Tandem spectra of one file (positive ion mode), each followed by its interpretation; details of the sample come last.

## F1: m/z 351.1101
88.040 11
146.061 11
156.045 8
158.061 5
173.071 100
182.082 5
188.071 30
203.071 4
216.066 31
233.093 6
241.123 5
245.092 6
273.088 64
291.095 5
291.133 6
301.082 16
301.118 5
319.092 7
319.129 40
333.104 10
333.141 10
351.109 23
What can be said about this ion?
Probably not a sample metabolite as such: calcium adduct ion, CaC14H21N3O5+. Confidence 0.55. RT 3.0 min.

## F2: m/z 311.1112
87.045 4
89.060 27 C4H9O2+
103.039 4 C4H7O3+
117.055 100 C5H9O3+
119.086 3
133.086 11 C6H13O3+
159.081 4 C11H11O+
161.081 4 C7H13O4+
163.076 4
173.096 3
177.091 4 C11H13O2+
191.070 4 C11H11O3+
205.087 5 C12H13O3+
219.102 4 C13H15O3+ loss of C2H4O4
233.080 4
247.095 6
264.066 4
265.107 4
275.089 4
279.093 4
293.093 23
293.143 3
Identity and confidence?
Best ion formula, uncertain: C15H19O7+. A better scan would help confirm this. Confidence 0.61. RT 3.0 min.

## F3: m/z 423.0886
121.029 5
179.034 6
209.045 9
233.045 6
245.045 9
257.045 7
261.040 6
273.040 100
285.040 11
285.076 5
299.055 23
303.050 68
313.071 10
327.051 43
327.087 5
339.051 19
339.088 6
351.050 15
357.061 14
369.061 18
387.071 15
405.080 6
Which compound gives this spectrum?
Precursor loses 2 H2O to 387.071. Tentative formulas, best first: C12H24O14P+ (100% of fragment height); C23H19O6S+ (100% of fragment height); C17H20NaO11+ (100% of fragment height). The first would be C12H23O14P as [M+H]+. If C12H24O14P+: peaks explained: 405.080 C12H22O13P+, 387.071 C12H20O12P+, 369.061 C12H18O11P+, 357.061 C11H18O11P+, 351.050 C12H16O10P+, 339.051 C11H16O10P+, 327.087 C11H20O9P+, 327.051 C10H16O10P+, 313.071 C10H18O9P+, 303.050 C8H16O10P+, 299.055 C9H16O9P+, 285.076 C9H18O8P+, 285.040 C8H14O9P+, 273.040 C7H14O9P+, 261.040 C6H14O9P+, 257.045 C7H14O8P+, 245.045 C6H14O8P+, 233.045 C5H14O8P+, 209.045 C10H9O5+, 179.034 C9H7O4+, 121.029 C7H5O2+. RT 3.0 min.

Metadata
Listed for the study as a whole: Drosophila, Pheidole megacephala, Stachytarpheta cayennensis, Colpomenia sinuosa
MS platform: Q Exactive
Latitude and longitude as deposited: 21.63 N, 158.04 W
Method: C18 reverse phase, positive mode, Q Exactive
Material: seawater dissolved organic matter
Extract: methanol (100%)
Project: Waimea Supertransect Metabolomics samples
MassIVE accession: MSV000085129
